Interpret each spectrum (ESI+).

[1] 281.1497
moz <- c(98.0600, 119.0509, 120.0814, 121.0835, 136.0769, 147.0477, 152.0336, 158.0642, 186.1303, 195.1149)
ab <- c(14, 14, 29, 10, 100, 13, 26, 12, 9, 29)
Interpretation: Best ion formula, uncertain: C14H21N2O4+. RT 2.7 min.

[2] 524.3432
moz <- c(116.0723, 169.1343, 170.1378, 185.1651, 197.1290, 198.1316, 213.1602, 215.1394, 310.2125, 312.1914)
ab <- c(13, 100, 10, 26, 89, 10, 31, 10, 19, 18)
ann <- c(NA, NA, NA, "C10H21N2O+", "C10H17N2O2+", NA, "C11H21N2O2+", "C10H19N2O3+", "C16H28N3O3+", "C15H26N3O4+")
Interpretation: C26H46N5O6+; most likely C26H45N5O6 as [M+H]+. No structure assigned. RT 4.5 min.
Chance of each structure for C26H45N5O6 [M+H]+: CC(C)CC(NC(=O)C(N)C(C)C)C(=O)N1CCCC1C(=O)NC(C(=O)N1CCCC1C(=O)O)C(C)C 0.45 | CCC(C)C(NC(=O)C(N)C(C)C)C(=O)N1CCCC1C(=O)NC(C(=O)N1CCCC1C(=O)O)C(C)C (in silico) 0.05 | not listed 0.50

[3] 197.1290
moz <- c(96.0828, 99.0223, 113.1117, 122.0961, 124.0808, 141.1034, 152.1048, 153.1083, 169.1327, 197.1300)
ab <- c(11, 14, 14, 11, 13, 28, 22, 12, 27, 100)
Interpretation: Mass differences fit C2H5NO2 to 122.0961. Small ions: 122.0961 C8H12N+. Formula: undetermined. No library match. RT 5.4 min.

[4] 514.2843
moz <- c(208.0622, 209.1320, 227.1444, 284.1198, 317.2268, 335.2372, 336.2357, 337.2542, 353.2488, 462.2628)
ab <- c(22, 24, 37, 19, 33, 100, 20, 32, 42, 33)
ann <- c("C7H14NO4S+", "C16H17+", "C13H23OS+", NA, NA, NA, NA, "C21H37OS+", "C21H37O2S+", NA)
Interpretation: Tentatively 7-oxo-taurodeoxycholate, CC(CCC(=O)NCCS(=O)(=O)O)C1CCC2C3C(=O)CC4CC(O)CCC4(C)C3CC(O)C12C or a related isomer (C26H43NO7S, [M+H]+). RT 7.2 min.
Chance of each structure for C26H43NO7S [M+H]+: 7-oxo-taurodeoxycholate, CC(CCC(=O)NCCS(=O)(=O)O)C1CCC2C3C(=O)CC4CC(O)CCC4(C)C3CC(O)C12C 0.24 | CC(CCC(=O)NCCS(=O)(=O)O)C1CCC23C4C(CC(O)C12C)C1(C)CCC(O)CC1CC43O 0.07 | CC(CCC(=O)NCCS(=O)(=O)O)C1CCC2C3C(=O)C(O)C4CC(O)CCC4(C)C3CCC12C (in silico) 0.03 | not listed 0.66

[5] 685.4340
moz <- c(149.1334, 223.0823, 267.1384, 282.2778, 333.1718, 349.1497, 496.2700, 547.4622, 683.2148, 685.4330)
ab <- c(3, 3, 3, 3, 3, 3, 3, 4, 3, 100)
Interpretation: The ion is C42H63NaO4P+. Another ion of the same compound would help confirm this. RT 9.7 min.

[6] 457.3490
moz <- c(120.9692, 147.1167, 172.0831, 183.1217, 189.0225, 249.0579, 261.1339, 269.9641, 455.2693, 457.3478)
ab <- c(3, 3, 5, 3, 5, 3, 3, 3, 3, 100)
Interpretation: Best ion formula, uncertain: C24H50NaO6+. Another ion of the same compound would help confirm this. RT 9.9 min.

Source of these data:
Species: Cutibacterium acnes
Acquired on: maXis
Preparation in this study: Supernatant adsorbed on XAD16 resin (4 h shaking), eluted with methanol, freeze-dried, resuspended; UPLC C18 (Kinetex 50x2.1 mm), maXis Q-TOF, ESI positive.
This injection: material: culture supernatant XAD16 extract; treatment: monoculture; medium: BHI liquid medium; strain: KPA171202; setting: anaerobic culture; method: C18 reversed phase, ESI positive, maXis Q-TOF
Data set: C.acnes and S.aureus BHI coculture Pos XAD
